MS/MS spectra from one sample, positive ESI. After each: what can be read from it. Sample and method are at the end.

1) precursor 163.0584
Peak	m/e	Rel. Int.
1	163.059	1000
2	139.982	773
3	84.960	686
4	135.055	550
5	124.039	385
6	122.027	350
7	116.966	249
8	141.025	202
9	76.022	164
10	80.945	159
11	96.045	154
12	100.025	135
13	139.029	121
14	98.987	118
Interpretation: Fragments with one fitting formula: 96.045 C5H6NO+. Observed at 59 s.

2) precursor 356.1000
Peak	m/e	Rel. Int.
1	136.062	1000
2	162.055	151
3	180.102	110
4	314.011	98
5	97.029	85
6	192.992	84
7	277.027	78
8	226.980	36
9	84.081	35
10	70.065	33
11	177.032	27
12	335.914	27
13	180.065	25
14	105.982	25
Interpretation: Fragments with one fitting formula: 136.062 C5H6N5+, 97.029 C5H5O2+. Observed at 53 s.

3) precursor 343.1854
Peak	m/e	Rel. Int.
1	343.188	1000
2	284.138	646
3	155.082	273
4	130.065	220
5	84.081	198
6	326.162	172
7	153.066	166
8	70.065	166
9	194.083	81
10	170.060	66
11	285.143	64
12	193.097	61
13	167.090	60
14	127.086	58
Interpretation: Fragments with one fitting formula: 155.082 C7H11N2O2+, 130.065 C9H8N+, 84.081 C5H10N+. Observed at 56 s.

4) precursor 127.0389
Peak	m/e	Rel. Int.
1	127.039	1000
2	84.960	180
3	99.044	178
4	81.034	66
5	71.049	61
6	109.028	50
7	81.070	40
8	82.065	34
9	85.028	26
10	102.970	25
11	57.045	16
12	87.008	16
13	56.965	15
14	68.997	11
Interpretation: Precursor loses H2O to 109.028, CO to 99.044, C2H2O to 85.028, CH2O2 to 81.034. Ion formula C6H7O3+; adduct and structure open. Confidence 1.00. Observed at 55 s.

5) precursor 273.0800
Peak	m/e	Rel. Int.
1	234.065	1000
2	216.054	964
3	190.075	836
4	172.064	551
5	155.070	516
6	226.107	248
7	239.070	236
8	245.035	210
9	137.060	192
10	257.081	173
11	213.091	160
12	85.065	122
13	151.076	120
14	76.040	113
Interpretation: Fragments with one fitting formula: 155.070 C8H11O3+, 137.060 C8H9O2+, 85.065 C5H9O+. Observed at 61 s.

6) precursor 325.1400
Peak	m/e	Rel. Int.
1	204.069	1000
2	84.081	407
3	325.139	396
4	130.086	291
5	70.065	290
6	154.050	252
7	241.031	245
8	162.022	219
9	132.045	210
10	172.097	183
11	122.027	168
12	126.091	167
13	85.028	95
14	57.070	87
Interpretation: Fragments with one fitting formula: 130.086 C6H12NO2+, 84.081 C5H10N+, 70.065 C4H8N+. Observed at 57 s.

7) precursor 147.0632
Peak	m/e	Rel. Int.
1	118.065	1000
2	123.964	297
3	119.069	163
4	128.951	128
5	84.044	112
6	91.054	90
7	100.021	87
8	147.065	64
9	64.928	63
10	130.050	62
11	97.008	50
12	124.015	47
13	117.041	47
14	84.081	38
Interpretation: Tentative composition C9H8NO+. What was isolated is the M+1 isotope of that ion. Confidence 0.86. Observed at 56 s.

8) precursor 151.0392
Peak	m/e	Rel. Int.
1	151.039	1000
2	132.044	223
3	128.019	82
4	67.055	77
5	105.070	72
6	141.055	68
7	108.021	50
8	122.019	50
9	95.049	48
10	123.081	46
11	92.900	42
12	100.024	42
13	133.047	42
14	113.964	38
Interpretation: Tentative composition C8H7O3+. May be an in-source fragment. Observed at 59 s.

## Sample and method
Source: Mus musculus
Mass spectrometer: Q Exactive
Sample metadata: material: serum; extract: methanol-water (4:1); strain: C57BL/6N; method: C18 reverse phase, positive mode, Q Exactive; health: healthy; treatment: control (no sleep deprivation)
Title: ONR Primary - plasma
